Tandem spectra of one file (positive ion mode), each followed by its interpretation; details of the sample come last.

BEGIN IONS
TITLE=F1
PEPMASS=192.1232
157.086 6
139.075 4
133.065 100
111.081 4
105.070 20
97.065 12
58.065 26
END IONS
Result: The ion is C8H18NO4+. Retention time: 2.4 min.

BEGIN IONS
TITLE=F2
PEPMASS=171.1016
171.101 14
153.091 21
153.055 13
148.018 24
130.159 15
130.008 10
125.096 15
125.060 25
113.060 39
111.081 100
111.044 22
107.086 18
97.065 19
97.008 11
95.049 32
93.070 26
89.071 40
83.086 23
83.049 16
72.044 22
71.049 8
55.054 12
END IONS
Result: C9H15O3+; most likely C9H14O3 as [M+H]+. No structure assigned. Retention time: 2.7 min.
Annotated peaks: 55.054 C4H7+ | 71.049 C4H7O+ | 83.049 C5H7O+ (loss of C4H8O2) | 83.086 C6H11+ (loss of C3H4O3) | 93.070 C7H9+ (loss of C2H6O3) | 95.049 C6H7O+ (loss of C3H8O2) | 97.065 C6H9O+ (loss of C3H6O2) | 107.086 C8H11+ (loss of CH2O2 + H2O) | 111.044 C6H7O2+ (loss of C3H8O) | 111.081 C7H11O+ (loss of C2H4O2) | 113.060 C6H9O2+ (loss of C3H6O) | 125.060 C7H9O2+ (loss of C2H6O) | 125.096 C8H13O+ (loss of CH2O2) | 153.091 C9H13O2+ (loss of H2O) | 171.101 C9H15O3+ precursor

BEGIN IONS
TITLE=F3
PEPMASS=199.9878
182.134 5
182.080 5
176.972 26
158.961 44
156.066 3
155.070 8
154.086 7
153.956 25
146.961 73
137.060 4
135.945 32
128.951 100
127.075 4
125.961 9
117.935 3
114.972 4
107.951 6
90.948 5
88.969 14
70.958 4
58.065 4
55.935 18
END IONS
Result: Likely inorganic or metal-containing ion. Retention time: 2.4 min.

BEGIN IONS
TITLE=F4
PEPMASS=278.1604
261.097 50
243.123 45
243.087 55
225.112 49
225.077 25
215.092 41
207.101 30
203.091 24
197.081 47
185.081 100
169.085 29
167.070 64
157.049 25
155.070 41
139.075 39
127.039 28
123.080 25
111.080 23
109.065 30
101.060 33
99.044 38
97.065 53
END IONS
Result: Ion formula probably C12H24NO6+. Retention time: 2.8 min.
Annotated peaks: 97.065 C6H9O+ | 99.044 C5H7O2+ | 101.060 C5H9O2+ | 109.065 C7H9O+ | 111.080 C7H11O+ | 127.039 C6H7O3+ | 139.075 C8H11O2+ | 167.070 C9H11O3+ | 169.085 C9H13O3+ | 185.081 C9H13O4+ (loss of C3H11NO2) | 197.081 C10H13O4+ (loss of C2H11NO2) | 203.091 C9H15O5+ (loss of C3H9NO) | 207.101 C12H15O3+ (loss of H9NO3) | 215.092 C10H15O5+ (loss of C2H9NO) | 225.112 C12H17O4+ (loss of 2 H2O + NH3) | 243.123 C12H19O5+ (loss of H2O + NH3)

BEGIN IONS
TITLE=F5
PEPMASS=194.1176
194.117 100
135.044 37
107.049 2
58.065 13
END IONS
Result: Tentatively (4-carboxyphenyl)methyl-trimethylazanium, C[N+](C)(C)Cc1ccc(C(=O)O)cc1 or a related isomer (C11H16NO2, [M]+). Retention time: 2.3 min.
Chance of each structure for C11H16NO2 [M]+: (4-carboxyphenyl)methyl-trimethylazanium, C[N+](C)(C)Cc1ccc(C(=O)O)cc1 0.35 | (3-carboxyphenyl)methyl-trimethylazanium, C[N+](C)(C)Cc1cccc(C(=O)O)c1 0.06 | none of these 0.59
Annotated peaks: 58.065 C3H8N+ | 107.049 C7H7O+ (loss of C4H9NO) | 135.044 C8H7O2+ (loss of C3H9N) | 194.117 C11H16NO2+ precursor

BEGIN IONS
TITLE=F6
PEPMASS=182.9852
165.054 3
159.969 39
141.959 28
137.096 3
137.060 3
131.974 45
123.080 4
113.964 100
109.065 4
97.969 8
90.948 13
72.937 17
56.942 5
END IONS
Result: Likely inorganic or metal-containing ion. Retention time: 2.4 min.

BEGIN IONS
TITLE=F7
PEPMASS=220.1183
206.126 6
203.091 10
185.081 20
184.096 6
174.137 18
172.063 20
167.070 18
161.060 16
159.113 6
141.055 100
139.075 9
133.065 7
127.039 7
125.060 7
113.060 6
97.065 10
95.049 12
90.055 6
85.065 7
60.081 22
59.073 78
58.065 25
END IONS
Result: C9H18NO5+; most likely C9H17NO5 as [M+H]+. No structure assigned. Retention time: 2.6 min.
Chance of each structure for C9H17NO5 [M+H]+: pantothenic acid, CC(C)(CO)C(O)C(=O)NCCC(=O)O 0.24 | none of these 0.76
Annotated peaks: 58.065 C3H8N+ | 60.081 C3H10N+ | 85.065 C5H9O+ | 90.055 C3H8NO2+ | 95.049 C6H7O+ | 97.065 C6H9O+ | 113.060 C6H9O2+ | 125.060 C7H9O2+ (loss of C2H9NO3) | 127.039 C6H7O3+ (loss of C3H11NO2) | 139.075 C8H11O2+ (loss of CH7NO3) | 141.055 C7H9O3+ (loss of C2H9NO2) | 167.070 C9H11O3+ (loss of 2 H2O + NH3) | 184.096 C9H14NO3+ (loss of 2 H2O) | 185.081 C9H13O4+ (loss of H2O + NH3) | 203.091 C9H15O5+ (loss of NH3)

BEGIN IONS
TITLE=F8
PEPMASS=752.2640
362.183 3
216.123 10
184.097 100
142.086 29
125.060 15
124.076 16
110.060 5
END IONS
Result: Low-mass fragments fit 142.086 C7H12NO2+, 124.076 C7H10NO+, 110.060 C6H8NO+. Formula candidates: C28H50NO20S+ (score 0.50, explains 100%); C24H50NO25+ (score 0.49, explains 100%). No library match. Retention time: 2.5 min.

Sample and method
Organism listed for the study: Cyanobacteria
Instrument: Q Exactive
Study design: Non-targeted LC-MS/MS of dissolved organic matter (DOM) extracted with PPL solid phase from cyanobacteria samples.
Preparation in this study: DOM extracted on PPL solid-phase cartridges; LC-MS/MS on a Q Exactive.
Material: dissolved organic matter PPL extract
Extract: PPL solid phase extraction
Project: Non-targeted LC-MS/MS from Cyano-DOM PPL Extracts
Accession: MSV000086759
